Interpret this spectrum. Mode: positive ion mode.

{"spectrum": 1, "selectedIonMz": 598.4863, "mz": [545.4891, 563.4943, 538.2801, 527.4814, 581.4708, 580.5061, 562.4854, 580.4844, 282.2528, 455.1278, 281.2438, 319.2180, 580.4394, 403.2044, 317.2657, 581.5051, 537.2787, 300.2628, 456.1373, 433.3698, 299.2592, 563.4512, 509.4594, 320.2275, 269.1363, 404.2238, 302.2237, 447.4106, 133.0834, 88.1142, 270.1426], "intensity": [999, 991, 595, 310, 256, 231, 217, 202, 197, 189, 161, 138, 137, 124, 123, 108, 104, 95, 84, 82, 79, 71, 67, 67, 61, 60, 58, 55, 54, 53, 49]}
Best ion formula, uncertain: C31H68NO9+. A better scan would help confirm this. RT 178 s.

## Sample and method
Organism or sample type: Homo sapiens
Method: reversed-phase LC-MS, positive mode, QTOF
Material: plasma
Treatment: rest
Clinical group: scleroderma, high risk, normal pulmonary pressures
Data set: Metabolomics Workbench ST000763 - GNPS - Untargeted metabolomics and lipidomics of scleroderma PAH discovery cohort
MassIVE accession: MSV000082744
